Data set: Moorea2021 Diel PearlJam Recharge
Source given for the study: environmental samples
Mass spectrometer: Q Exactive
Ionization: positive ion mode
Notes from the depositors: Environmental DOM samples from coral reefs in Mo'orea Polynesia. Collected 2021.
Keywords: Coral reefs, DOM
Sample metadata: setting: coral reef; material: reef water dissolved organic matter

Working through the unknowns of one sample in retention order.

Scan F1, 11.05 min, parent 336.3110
89.0599:999 151.0967:836[C6H15O4+] 133.0860:281 319.2856:229[C18H39O4+ (NH3 lost)] 85.1014:188[C6H13+] 107.0706:55[C4H11O3+] 97.1014:26 117.0549:24 83.0860:22 95.0856:22
Which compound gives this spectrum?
Likely Triethylene Glycol Monododecyl Ether, CCCCCCCCCCCCOCCOCCOCCO or a close isomer (C18H38O4, [M+NH4]+). Likely class: Organooxygen compounds.
Candidates for C18H38O4 [M+NH4]+, with the chance of each: Triethylene Glycol Monododecyl Ether, CCCCCCCCCCCCOCCOCCOCCO (0.72); 2-[2-[2-(10-methylundecoxy)ethoxy]ethoxy]ethanol, CC(C)CCCCCCCCCOCCOCCOCCO (0.06); 2-[2-[2-(3-methylundecoxy)ethoxy]ethoxy]ethanol, CCCCCCCCC(C)CCOCCOCCOCCO (0.05); 2-[2-[2-(9-methylundecoxy)ethoxy]ethoxy]ethanol, CCC(C)CCCCCCCCOCCOCCOCCO (0.04); 2-[2-[2-(5-methylundecoxy)ethoxy]ethoxy]ethanol, CCCCCCC(C)CCCCOCCOCCOCCO (0.03); other (0.10)

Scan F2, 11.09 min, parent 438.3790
221.1539:999[C14H21O2+] 95.0492:951[C6H7O+] 113.0598:946[C6H9O2+] 239.1649:941[C14H23O3+] 227.2007:511[C14H27O2+] 89.0598:246 121.1012:223[C9H13+] 203.1433:186[C14H19O+] 185.1326:118[C14H17+] 133.0860:97
Which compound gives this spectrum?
Tentatively 2-[2-[2-[2-(2-tridecoxyethoxy)ethoxy]ethoxy]ethoxy]ethanol, CCCCCCCCCCCCCOCCOCCOCCOCCOCCO or a related isomer (C23H48O6, [M+NH4]+). Likely class: Organooxygen compounds.
Candidates for C23H48O6 [M+NH4]+, with the chance of each: 2-[2-[2-[2-(2-tridecoxyethoxy)ethoxy]ethoxy]ethoxy]ethanol, CCCCCCCCCCCCCOCCOCCOCCOCCOCCO (0.14); other (0.86)

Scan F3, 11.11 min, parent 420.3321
199.1329:999[C11H19O3+] 183.1381:172[C11H19O2+] 327.2532:170[C19H35O4+ (C3H11NO2 lost)] 103.0754:136[C5H11O2+] 259.1908:82[C14H27O4+] 109.1013:80[C8H13+] 127.1118:62[C8H15O+] 111.1169:58[C8H15+] 129.1275:43[C8H17O+] 81.0701:41[C6H9+]
What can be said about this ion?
Tentatively Bis(2-butoxyethyl) decanedioate, CCCCOCCOC(=O)CCCCCCCCC(=O)OCCOCCCC or a related isomer (C22H42O6, [M+NH4]+).

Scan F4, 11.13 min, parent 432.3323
185.1174:999[C10H17O3+] 119.0856:419[C9H11+] 199.1330:392[C11H19O3+] 95.0855:202[C7H11+] 261.1694:164[C13H25O5+] 278.9876:149 107.0855:131[C8H11+] 81.0701:124[C6H9+] 135.0802:107[C9H11O+] 137.1329:91[C10H17+]
What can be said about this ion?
Ion formula probably C23H46NO6+.

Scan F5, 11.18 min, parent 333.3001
89.0599:999 151.0966:500[C6H15O4+] 85.1014:197[C6H13+] 133.0862:96 189.0732:81 203.0884:75 227.1997:58 175.0571:55 95.0855:49[C7H11+] 315.2314:48
Annotation?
Tentatively 2-[2-(2-tridecoxyethoxy)ethoxy]ethanol, CCCCCCCCCCCCCOCCOCCOCCO or a related isomer (C19H40O4, [M+H]+). Likely class: Organooxygen compounds.
Candidates for C19H40O4 [M+H]+, with the chance of each: 2-[2-(2-tridecoxyethoxy)ethoxy]ethanol, CCCCCCCCCCCCCOCCOCCOCCO (0.18); other (0.82)

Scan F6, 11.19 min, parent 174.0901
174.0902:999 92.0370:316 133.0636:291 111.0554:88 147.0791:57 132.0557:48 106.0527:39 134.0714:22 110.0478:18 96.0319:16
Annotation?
Precursor loses HCN to 147.0791. Fragments with one fitting formula: 134.0714 C7H8N3+, 132.0557 C7H6N3+.

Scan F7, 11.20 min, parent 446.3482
199.1331:999[C11H19O3+] 95.0855:193[C7H11+] 109.1013:124[C8H13+] 81.0702:106[C6H9+] 151.1117:99[C10H15O+] 123.1170:95[C9H15+] 107.0858:88[C8H11+] 125.0964:86[C8H13O+] 85.0650:85[C5H9O+] 171.1384:79[C10H19O2+]
What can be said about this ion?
Likely formula C24H44O6 ([M+NH4]+, ion C24H48NO6+).

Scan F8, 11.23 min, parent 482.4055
227.2008:999[C14H27O2+] 89.0599:400 133.0860:240 199.1329:199[C11H19O3+] 283.1753:175[C12H27O7+] 177.1125:82 149.0959:65[C10H13O+] 167.1067:54[C10H15O2+] 107.0853:46[C8H11+] 85.1014:34
Annotation?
Likely formula C25H52O7 ([M+NH4]+, ion C25H56NO7+). Likely class: Organooxygen compounds. This scan alone may not settle the call.
Candidates for C25H52O7 [M+NH4]+, with the chance of each: CCCCCCCCCCCCCOCCOCCOCCOCCOCCOCCO (0.22); CCCCCCCCCCCC(C)OCCOCCOCCOCCOCCOCCO (in silico) (0.06); other (0.72)

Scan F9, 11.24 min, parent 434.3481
213.1487:999[C12H21O3+] 341.2690:170[C20H37O4+ (C3H11NO2 lost)] 199.1329:156[C11H19O3+] 197.1537:153[C12H21O2+] 103.0754:112[C5H11O2+] 171.1017:110[C9H15O3+] 273.2064:83[C15H29O4+] 81.0701:67[C6H9+] 127.1119:58[C8H15O+] 111.1169:51[C8H15+]
Best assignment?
Ion formula probably C23H48NO6+. This scan alone may not settle the call.

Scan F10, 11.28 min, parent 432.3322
229.1800:999[C13H25O3+] 119.0857:135[C9H11+] 85.1013:113[C6H13+] 161.0811:98[C7H13O4+] 111.0443:98[C6H7O2+] 143.0704:82[C7H11O3+] 243.1964:64[C14H27O3+] 129.0548:62[C6H9O3+] 201.1486:56[C11H21O3+] 109.1014:55[C8H13+]
Annotation?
Ion formula probably C23H46NO6+.

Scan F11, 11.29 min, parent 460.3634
119.0857:999[C9H11+] 199.1328:537[C11H19O3+] 95.0855:263[C7H11+] 135.0805:224[C9H11O+] 107.0855:131[C8H11+] 109.1012:109[C8H13+] 129.0547:88[C6H9O3+] 93.0700:81[C7H9+] 213.1485:77[C12H21O3+] 81.0700:76[C6H9+]
Annotation?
Likely formula C25H46O6 ([M+NH4]+, ion C25H50NO6+). This scan alone may not settle the call.

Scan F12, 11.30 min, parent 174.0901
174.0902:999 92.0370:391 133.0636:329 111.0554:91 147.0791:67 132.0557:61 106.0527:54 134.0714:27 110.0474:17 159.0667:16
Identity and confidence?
Precursor loses HCN to 147.0791. Fragments with one fitting formula: 134.0714 C7H8N3+, 132.0557 C7H6N3+.

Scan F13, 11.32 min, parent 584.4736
89.0599:999[C4H9O2+] 133.0860:711[C6H13O3+] 371.2277:366[C16H35O9+] 177.1123:227[C8H17O4+] 283.1750:61[C12H27O7+] 87.0442:44[C4H7O2+] 327.2017:40[C14H31O8+] 221.1387:25
Which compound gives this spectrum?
Tentatively CCCCCCCCCCCCCCOCCOCCOCCOCCOCCOCCOCCOCCO or a related isomer (C30H62O9, [M+NH4]+). Likely class: Organooxygen compounds.
Candidates for C30H62O9 [M+NH4]+, with the chance of each: CCCCCCCCCCCCCCOCCOCCOCCOCCOCCOCCOCCOCCO (0.60); other (0.40)

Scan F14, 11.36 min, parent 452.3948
89.0598:999 239.1492:836[C10H23O6+] 133.0860:767 177.1123:108 151.0967:76[C6H15O4+] 195.1229:53[C8H19O5+] 85.1015:24
Best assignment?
Likely CCCCCCCCCCCCCCOCCOCCOCCOCCOCCO or a close isomer (C24H50O6, [M+NH4]+). Likely class: Organooxygen compounds.
Candidates for C24H50O6 [M+NH4]+, with the chance of each: CCCCCCCCCCCCCCOCCOCCOCCOCCOCCO (0.75); other (0.25)

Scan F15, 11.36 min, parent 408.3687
195.1228:999[C8H19O5+] 89.0598:790 133.0860:463 151.0967:85[C6H15O4+] 177.1122:70 107.0704:63[C4H11O3+] 85.1013:25
Best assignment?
Tentatively 2-[2-[2-(2-tetradecoxyethoxy)ethoxy]ethoxy]ethanol, CCCCCCCCCCCCCCOCCOCCOCCOCCO or a related isomer (C22H46O5, [M+NH4]+). Likely class: Organooxygen compounds.
Candidates for C22H46O5 [M+NH4]+, with the chance of each: 2-[2-[2-(2-tetradecoxyethoxy)ethoxy]ethoxy]ethanol, CCCCCCCCCCCCCCOCCOCCOCCOCCO (0.64); other (0.36)
